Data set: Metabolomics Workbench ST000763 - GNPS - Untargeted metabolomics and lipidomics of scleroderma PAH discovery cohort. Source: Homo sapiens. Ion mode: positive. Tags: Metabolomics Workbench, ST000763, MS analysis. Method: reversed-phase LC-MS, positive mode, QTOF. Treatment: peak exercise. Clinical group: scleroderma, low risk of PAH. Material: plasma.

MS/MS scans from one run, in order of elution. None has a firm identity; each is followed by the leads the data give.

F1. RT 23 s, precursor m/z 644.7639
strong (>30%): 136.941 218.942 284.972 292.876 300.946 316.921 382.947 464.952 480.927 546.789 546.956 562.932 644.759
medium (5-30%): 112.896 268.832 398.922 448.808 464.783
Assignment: Likely inorganic or metal-containing ion.

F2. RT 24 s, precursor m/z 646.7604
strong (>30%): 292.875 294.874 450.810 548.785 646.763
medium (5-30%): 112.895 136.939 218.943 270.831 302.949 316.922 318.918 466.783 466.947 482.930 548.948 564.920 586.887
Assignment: Likely inorganic or metal-containing ion.

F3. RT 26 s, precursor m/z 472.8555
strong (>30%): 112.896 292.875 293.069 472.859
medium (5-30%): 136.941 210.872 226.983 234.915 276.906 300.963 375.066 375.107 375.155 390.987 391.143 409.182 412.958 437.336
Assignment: Likely inorganic or metal-containing ion. This scan alone may not settle the call.

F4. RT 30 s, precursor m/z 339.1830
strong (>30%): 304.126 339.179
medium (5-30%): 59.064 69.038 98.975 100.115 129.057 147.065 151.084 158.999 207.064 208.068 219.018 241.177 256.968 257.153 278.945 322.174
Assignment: Formula: undetermined. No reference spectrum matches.

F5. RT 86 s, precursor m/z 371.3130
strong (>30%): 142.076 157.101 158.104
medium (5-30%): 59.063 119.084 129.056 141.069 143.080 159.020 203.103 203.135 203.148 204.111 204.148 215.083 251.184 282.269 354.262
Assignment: Tentative composition C22H43O4+. This spectrum alone may not be enough to confirm it.

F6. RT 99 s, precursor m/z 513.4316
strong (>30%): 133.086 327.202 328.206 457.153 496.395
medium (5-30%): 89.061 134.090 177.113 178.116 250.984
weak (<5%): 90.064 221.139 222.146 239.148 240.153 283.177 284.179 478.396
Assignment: Fragments with one fitting formula: 133.086 C6H13O3+, 89.061 C4H9O2+. Often a marker: 133.086 (polyethylene glycol unit), 89.061 (polyethylene glycol unit); isomers are possible. Formula: undetermined. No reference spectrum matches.

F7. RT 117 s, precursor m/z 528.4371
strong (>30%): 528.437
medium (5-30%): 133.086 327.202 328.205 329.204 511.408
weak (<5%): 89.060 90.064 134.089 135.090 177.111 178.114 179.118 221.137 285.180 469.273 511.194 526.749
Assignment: Fragments with one fitting formula: 133.086 C6H13O3+, 89.060 C4H9O2+. Often a marker: 133.086 (polyethylene glycol unit), 89.060 (polyethylene glycol unit); isomers are possible. Formula: undetermined. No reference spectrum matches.

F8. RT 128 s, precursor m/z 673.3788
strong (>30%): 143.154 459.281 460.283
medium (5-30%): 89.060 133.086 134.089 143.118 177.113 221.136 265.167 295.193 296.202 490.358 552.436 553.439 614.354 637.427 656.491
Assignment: Fragments with one fitting formula: 143.154 C8H19N2+, 133.086 C6H13O3+, 89.060 C4H9O2+. Often a marker: 133.086 (polyethylene glycol unit); isomers are possible. Formula: undetermined. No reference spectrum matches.

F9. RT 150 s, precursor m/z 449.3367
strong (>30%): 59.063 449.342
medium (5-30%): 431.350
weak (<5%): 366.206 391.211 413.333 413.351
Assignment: Tentative composition C29H46NaO2+. Another ion of the same compound would help confirm this.

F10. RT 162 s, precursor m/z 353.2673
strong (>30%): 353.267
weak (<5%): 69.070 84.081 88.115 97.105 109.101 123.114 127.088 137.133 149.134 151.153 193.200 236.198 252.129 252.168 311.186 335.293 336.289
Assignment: Fragments with one fitting formula: 137.133 C10H17+, 127.088 C6H11N2O+, 109.101 C8H13+, 84.081 C5H10N+, 69.070 C5H9+. Often a marker: 84.081 (lysine or pipecolate immonium); isomers are possible. Formula: undetermined. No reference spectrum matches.

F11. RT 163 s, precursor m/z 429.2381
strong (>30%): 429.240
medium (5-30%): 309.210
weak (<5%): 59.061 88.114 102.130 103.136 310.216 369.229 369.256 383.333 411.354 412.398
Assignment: Ranked ion formulas (unconfirmed): C24H33N2O5+ 0.19. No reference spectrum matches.

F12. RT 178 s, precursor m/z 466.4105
strong (>30%): 239.150 [C10H23O6+] 431.344 449.384 [C25H53O6+]
medium (5-30%): 89.061 133.087 149.022 177.107 253.163 294.314 403.349 413.339
weak (<5%): 74.094 102.121 177.121 305.243 383.208 406.239 431.394
Assignment: Tentatively CCCCCCCCCCCCCCCOCCOCCOCCOCCOCCO or a related isomer (C25H52O6, [M+NH4]+). This scan alone may not settle the call.
Structure candidates for C25H52O6 [M+NH4]+, most likely first: 0.52 CCCCCCCCCCCCCCCOCCOCCOCCOCCOCCO; 0.48 not listed

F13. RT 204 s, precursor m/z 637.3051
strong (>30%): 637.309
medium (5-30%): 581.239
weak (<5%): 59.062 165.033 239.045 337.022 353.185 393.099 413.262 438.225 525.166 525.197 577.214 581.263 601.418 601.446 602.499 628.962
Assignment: Tentative composition C33H51O8P2+. Another ion of the same compound would help confirm this.

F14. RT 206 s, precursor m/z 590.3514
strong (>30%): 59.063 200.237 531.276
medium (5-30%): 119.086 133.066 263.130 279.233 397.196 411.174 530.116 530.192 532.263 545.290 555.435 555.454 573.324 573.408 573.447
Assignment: Fragments with one fitting formula: 119.086 C9H11+. Formula: undetermined. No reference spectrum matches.

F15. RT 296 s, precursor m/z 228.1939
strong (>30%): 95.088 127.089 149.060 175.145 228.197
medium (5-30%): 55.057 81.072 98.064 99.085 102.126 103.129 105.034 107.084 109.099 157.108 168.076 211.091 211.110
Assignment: Fragments with one fitting formula: 157.108 C6H13N4O+. Formula: undetermined. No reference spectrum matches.

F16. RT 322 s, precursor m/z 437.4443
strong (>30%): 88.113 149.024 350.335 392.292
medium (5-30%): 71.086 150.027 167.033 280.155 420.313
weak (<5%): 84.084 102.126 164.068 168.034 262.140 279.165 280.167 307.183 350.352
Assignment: Fragments with one fitting formula: 88.113 C5H14N+, 71.086 C5H11+. Formula: undetermined. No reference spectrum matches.

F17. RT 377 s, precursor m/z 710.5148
strong (>30%): 710.511 [precursor]
medium (5-30%): 350.245 [C17H37NO4P+] 361.273 [C23H37O3+] 569.489
weak (<5%): 121.102 133.097 203.181 [C15H23+] 252.272 265.250 269.231 330.270 364.262 424.284 [C20H43NO6P+] 484.280 [C25H43NO6P+] 708.237
Assignment: Tentative composition C40H73NO7P+.

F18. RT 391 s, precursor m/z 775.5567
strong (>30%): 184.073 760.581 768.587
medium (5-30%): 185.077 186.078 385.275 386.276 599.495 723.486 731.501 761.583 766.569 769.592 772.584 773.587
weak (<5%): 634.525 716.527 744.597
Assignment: Tentative composition C41H80N2O9P+.

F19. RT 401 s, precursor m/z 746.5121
strong (>30%): 184.074 746.504 [precursor]
medium (5-30%): 185.076 577.516 [C35H70NaO4+] 605.496 703.469 [C39H69NaO7P+]
Assignment: Tentative composition C41H74NNaO7P+. Another ion of the same compound would help confirm this.

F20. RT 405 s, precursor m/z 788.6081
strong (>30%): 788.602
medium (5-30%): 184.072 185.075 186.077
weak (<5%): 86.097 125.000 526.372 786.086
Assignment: The ion is C44H85NO8P+. What was isolated is the M+2 isotope of that ion.

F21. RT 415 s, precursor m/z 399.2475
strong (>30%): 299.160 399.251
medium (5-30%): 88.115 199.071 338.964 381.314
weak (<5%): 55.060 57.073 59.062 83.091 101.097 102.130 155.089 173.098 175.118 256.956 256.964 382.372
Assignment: Tentative composition C18H40O7P+. This scan alone may not settle the call.

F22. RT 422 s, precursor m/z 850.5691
strong (>30%): 763.603 [C46H84O6P+]
medium (5-30%): 184.073 762.597 [C44H86KNO4P+]
weak (<5%): 790.509 791.494
Assignment: Tentatively the lipid PC 38:3 (C46H86NO8P, [M+K]+). Another ion of the same compound would help confirm this.

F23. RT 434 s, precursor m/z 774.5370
strong (>30%): 774.538 [precursor]
medium (5-30%): 184.073 633.520 [C41H70NaO3+] 731.494
weak (<5%): 164.008 185.076 463.219 605.545 611.540 651.529 756.645
Assignment: Tentative composition C43H78NNaO7P+. This scan alone may not settle the call.

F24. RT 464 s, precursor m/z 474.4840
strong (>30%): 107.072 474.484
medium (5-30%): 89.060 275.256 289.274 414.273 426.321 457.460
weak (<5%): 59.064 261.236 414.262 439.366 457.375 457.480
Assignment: Precursor loses NH3 to 457.460. Fragments with one fitting formula: 89.060 C4H9O2+. Often a marker: 89.060 (polyethylene glycol unit); isomers are possible. Formula: undetermined. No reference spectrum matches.

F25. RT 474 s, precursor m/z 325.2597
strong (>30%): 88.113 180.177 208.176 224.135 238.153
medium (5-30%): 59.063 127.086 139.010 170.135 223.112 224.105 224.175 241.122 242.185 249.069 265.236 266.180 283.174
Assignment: Fragments with one fitting formula: 88.113 C5H14N+. Formula: undetermined. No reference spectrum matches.
